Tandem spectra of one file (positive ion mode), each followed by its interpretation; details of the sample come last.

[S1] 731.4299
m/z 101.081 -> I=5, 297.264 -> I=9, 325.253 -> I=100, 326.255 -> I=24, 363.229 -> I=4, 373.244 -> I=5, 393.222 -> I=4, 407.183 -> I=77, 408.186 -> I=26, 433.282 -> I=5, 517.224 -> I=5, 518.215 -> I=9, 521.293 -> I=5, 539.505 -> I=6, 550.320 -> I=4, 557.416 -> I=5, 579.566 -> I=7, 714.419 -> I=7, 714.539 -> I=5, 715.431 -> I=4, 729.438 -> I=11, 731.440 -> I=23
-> Best ion formula, uncertain: C38H59N4O10+. A better scan would help confirm this. Estimated probability 0.64. RT = 23.9 min.
Annotated peaks: m/z 297.264 C16H33N4O+; m/z 373.244 C17H33N4O5+; m/z 518.215 C25H32N3O9+; m/z 550.320 C33H44NO6+ (loss of C5H15N3O4)
Ranked candidates for C38H58N4O10 [M+H]+: Lipoamicoumacin D, CCC(C)CCCCCCCCC(=O)NC(CCC(N)=O)C(=O)NC1CC(=O)OC1C(O)C(=O)NC(CC(C)C)C1Cc2cccc(O)c2C(=O)O1 0.11; other 0.89

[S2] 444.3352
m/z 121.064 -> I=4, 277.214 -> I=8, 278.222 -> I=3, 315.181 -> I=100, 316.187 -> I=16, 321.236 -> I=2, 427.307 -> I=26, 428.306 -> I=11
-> [M+NH4]+ of C24H42O6, probably CC(C)(C)CC(C)(C)c1ccc(OCCOCCOCCOCCOCCO)cc1. Estimated probability 0.73. RT = 24.0 min.
Annotated peaks: m/z 121.064 C8H9O+; m/z 315.181 C16H27O6+ (loss of C8H19N); m/z 427.307 C24H43O6+ (loss of NH3); m/z 428.306 C23H42NO6+ (loss of CH4)
Ranked candidates for C24H42O6 [M+NH4]+: CC(C)(C)CC(C)(C)c1ccc(OCCOCCOCCOCCOCCO)cc1 0.73; other 0.27

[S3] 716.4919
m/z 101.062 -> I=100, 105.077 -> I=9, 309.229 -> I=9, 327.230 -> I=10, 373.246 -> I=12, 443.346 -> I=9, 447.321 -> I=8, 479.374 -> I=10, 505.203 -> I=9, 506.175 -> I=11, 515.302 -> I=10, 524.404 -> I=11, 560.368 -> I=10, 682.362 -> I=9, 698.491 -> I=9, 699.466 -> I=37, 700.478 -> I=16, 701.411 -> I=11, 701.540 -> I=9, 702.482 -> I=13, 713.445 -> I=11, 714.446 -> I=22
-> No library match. Tentative formulas, best first: C45H66NO6+ (64% of fragment height); C37H70N3O8S+ (69% of fragment height). Losses from the precursor: NH3 to 699.466. Small ions: 101.062 C5H9O2+. RT = 24.0 min

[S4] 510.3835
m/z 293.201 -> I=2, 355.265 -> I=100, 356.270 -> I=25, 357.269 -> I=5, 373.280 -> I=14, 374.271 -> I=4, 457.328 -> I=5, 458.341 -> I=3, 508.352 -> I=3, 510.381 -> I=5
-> C29H52NO6+; most likely C29H48O6 as [M+NH4]+. No structure assigned. Some main peaks are unassigned, so the spectrum may be mixed. RT = 24.0 min

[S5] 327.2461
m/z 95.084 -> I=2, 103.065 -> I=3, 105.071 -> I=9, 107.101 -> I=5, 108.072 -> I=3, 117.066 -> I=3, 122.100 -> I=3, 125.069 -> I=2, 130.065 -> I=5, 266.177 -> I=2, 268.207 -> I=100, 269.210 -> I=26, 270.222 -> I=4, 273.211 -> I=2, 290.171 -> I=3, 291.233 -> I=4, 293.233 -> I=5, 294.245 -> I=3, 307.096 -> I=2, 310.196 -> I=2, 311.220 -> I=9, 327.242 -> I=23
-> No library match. Tentative formulas, best first: C21H31N2O+ (44% of fragment height). RT = 24.1 min

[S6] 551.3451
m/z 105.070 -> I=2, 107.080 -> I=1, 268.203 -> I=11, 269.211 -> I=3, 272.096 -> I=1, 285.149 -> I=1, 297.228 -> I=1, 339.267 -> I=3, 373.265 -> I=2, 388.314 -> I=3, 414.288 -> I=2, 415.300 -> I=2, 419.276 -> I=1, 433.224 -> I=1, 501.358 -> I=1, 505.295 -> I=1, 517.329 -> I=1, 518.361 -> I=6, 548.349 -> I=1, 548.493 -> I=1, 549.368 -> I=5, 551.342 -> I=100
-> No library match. No confident formula. Small ions: 107.080 C3H11N2O2+. RT = 24.1 min

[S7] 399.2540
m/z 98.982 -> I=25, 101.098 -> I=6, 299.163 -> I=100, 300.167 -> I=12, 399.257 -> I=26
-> Likely Tri(butoxyethyl)phosphate, CCCCOCCOP(=O)(OCCOCCCC)OCCOCCCC or a close isomer (C18H39O7P, [M+H]+). Likely class: Organic phosphoric acids and derivatives. Estimated probability 0.72. RT = 24.3 min.
Annotated peaks: m/z 299.163 C12H28O6P+ (loss of C6H12O)
Ranked candidates for C18H39O7P [M+H]+: Tri(butoxyethyl)phosphate, CCCCOCCOP(=O)(OCCOCCCC)OCCOCCCC 0.47; tris(3-propoxypropyl) phosphate, CCCOCCCOP(=O)(OCCCOCCC)OCCCOCCC 0.07; other 0.46

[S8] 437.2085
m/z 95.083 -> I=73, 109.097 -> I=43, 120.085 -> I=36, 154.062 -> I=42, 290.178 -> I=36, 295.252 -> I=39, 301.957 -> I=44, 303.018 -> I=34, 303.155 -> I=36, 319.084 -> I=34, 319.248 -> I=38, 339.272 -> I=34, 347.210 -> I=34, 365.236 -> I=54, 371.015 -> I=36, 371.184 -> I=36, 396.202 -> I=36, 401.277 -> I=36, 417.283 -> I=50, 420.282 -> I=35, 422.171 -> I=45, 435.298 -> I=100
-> Best ion formula, uncertain: C18H39KO7P+. Another ion of the same compound would help confirm this. RT = 24.3 min

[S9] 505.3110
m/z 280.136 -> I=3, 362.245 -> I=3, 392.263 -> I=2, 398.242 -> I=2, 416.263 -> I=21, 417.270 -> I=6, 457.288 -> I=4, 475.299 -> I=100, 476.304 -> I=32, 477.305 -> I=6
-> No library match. Tentative formulas, best first: C28H45N2O4S+ (100% of fragment height). Losses from the precursor: CH2O to 475.299. RT = 24.3 min

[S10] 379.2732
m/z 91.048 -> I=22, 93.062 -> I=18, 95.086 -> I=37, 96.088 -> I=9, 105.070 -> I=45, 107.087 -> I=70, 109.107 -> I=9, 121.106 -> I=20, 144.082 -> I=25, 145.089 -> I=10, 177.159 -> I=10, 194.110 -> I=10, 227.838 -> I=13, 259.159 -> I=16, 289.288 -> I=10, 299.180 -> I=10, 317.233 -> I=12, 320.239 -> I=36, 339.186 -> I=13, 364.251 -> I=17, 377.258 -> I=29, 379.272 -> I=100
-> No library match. No confident formula. Small ions: 107.087 C8H11+, 95.086 C7H11+. RT = 24.4 min

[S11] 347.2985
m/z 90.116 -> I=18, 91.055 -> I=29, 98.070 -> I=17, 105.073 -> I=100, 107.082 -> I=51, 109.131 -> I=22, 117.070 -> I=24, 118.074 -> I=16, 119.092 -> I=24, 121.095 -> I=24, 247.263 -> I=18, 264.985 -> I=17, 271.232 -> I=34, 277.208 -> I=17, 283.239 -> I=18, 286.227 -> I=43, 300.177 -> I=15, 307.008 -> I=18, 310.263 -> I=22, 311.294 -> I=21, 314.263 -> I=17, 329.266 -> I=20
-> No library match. No confident formula. RT = 24.5 min

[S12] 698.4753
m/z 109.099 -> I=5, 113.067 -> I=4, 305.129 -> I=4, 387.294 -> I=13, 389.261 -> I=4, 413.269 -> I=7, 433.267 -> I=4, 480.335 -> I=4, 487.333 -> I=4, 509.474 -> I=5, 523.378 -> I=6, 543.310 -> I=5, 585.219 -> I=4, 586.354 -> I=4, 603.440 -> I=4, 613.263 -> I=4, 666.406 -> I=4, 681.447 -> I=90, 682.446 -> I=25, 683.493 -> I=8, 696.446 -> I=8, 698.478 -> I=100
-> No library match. Tentative formulas, best first: C38H65N3NaO7+ (75% of fragment height). Losses from the precursor: NH3 to 681.447. RT = 24.5 min

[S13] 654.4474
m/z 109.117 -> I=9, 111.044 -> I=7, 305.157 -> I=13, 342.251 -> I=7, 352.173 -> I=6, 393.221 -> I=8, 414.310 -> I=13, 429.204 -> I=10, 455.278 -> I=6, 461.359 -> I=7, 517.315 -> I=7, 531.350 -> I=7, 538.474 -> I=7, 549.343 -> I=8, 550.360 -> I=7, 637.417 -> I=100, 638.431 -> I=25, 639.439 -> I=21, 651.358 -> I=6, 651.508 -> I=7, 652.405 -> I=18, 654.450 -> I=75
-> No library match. Tentative formulas, best first: C38H60N3O6+ (82% of fragment height). Losses from the precursor: NH3 to 637.417. RT = 24.5 min

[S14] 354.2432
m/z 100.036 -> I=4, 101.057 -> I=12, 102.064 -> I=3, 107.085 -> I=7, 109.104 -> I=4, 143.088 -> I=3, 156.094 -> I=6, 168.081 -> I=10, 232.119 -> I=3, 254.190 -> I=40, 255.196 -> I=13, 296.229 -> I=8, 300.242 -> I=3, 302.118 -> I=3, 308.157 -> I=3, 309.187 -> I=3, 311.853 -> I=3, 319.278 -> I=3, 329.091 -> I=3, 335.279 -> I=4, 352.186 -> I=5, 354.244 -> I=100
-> Best ion formula, uncertain: C23H32NO2+. Estimated probability 0.68. RT = 24.6 min.
Annotated peaks: m/z 107.085 C8H11+; m/z 143.088 C11H11+; m/z 168.081 C12H10N+ (loss of C11H22O2); m/z 254.190 C18H24N+ (loss of C5H8O2); m/z 309.187 C21H25O2+ (loss of C2H7N); m/z 354.244 C23H32NO2+ precursor
Ranked candidates for C23H31NO2 [M+H]+: Acetylmethadol, CCC(OC(C)=O)C(CC(C)N(C)C)(c1ccccc1)c1ccccc1 0.21; Motretinide, CCNC(=O)C=C(C)C=CC=C(C)C=Cc1c(C)cc(OC)c(C)c1C 0.04; other 0.75

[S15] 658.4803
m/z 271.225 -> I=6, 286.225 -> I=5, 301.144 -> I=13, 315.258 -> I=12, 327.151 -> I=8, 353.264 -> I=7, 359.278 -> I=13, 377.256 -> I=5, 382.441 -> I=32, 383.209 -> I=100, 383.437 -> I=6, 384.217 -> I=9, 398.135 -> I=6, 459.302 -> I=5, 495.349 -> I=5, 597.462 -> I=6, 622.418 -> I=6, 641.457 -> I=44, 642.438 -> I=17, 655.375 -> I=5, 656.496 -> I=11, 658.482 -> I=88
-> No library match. Tentative formulas, best first: C38H64N3O6+ (79% of fragment height); C35H68N3O6S+ (79% of fragment height). Losses from the precursor: NH3 to 641.457. RT = 25.0 min

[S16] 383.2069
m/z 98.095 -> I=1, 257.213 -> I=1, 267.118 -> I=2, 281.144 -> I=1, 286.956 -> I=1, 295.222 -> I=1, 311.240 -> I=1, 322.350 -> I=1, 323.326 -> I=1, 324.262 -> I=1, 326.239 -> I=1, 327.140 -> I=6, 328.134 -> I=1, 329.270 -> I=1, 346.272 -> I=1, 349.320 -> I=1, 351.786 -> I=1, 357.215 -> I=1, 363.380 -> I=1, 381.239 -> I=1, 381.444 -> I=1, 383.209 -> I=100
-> [M+Na]+ of C18H32O7; best candidate, uncertain: Tributyl citrate, CCCCOC(=O)CC(O)(CC(=O)OCCCC)C(=O)OCCCC. RT = 25.0 min

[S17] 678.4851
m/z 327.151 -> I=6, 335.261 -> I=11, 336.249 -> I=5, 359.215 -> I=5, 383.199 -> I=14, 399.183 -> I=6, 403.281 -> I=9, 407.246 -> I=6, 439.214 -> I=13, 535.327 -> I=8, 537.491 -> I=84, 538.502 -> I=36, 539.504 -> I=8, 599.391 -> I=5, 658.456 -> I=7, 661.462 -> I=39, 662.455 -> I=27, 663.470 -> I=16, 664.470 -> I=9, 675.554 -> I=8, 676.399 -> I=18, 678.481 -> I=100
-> Best ion formula, uncertain: C35H68NO11+. A better scan would help confirm this. Estimated probability 0.53. RT = 25.1 min.
Annotated peaks: m/z 399.183 C16H31O11+; m/z 439.214 C19H35O11+; m/z 537.491 C34H65O4+ (loss of CH3NO7); m/z 662.455 C34H64NO11+ (loss of CH4); m/z 664.470 C34H66NO11+ (loss of CH2); m/z 678.481 C35H68NO11+ precursor

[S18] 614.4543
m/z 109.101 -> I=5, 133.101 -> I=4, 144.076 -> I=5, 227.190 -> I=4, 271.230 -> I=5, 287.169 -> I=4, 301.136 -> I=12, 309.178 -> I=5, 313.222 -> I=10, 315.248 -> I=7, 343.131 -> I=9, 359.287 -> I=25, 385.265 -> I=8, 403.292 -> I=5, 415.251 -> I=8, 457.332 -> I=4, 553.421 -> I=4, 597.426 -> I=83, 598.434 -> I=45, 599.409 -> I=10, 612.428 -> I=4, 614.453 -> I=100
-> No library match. Tentative formulas, best first: C36H60N3O5+ (83% of fragment height). Top candidate: [M+NH4]+ of C36H56N2O5. Under C36H60N3O5+: fragment formulas: 597.426 C36H57N2O5+, 457.332 C29H45O4+, 415.251 C25H35O5+, 403.292 C24H39N2O3+, 359.287 C19H39N2O4+, 309.178 C16H25N2O4+, 301.136 C20H17N2O+, 144.076 C5H10N3O2+, 133.101 C10H13+, 109.101 C8H13+. Losses from the precursor: NH3 to 597.426. RT = 25.1 min

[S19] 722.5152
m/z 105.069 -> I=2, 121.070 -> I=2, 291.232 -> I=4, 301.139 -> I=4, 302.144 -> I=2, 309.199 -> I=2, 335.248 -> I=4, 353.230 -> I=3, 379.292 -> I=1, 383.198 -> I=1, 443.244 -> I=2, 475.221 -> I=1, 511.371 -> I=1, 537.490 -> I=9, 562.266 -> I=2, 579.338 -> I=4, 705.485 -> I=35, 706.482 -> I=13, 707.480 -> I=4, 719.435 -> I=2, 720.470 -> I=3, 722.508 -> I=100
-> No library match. Tentative formulas, best first: C43H68N3O6+ (82% of fragment height). Losses from the precursor: NH3 to 705.485. RT = 25.1 min

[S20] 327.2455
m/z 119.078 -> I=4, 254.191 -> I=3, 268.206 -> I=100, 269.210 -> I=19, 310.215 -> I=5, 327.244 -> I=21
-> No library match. Tentative formulas, best first: C21H31N2O+ (47% of fragment height). Top candidate: [M+H]+ of C21H30N2O. Under C21H31N2O+: fragments: 310.215 C21H28NO+, 268.206 C19H26N+. RT = 25.1 min

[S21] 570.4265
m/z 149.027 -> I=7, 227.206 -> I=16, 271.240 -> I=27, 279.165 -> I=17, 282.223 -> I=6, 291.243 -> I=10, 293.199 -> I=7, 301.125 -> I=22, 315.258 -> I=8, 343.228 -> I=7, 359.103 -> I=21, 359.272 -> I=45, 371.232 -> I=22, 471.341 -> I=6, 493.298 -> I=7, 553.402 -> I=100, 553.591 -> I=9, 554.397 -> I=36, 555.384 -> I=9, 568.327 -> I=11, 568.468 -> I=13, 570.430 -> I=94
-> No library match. Tentative formulas, best first: C34H56N3O4+ (71% of fragment height). Losses from the precursor: NH3 to 553.402. RT = 25.2 min

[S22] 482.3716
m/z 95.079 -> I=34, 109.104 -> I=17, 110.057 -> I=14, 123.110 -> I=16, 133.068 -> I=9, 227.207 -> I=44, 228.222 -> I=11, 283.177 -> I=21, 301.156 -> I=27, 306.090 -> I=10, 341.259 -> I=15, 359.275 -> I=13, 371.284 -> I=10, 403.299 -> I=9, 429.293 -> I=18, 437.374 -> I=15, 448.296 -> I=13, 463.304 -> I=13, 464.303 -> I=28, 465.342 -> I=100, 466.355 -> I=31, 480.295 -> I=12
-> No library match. No confident formula. Losses from the precursor: NH3 to 465.342. RT = 25.3 min

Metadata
Organism: Micromonospora craterilacus
Instrument: micrOTOF-Q II
Preparation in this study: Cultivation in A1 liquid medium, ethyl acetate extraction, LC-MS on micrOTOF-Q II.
Material: culture extract
Extract: ethyl acetate
Medium: A1 liquid medium
Title: Dataset Creation from GNPS Molcular Networking - LOTE03
Keywords: Marine, Bacteria
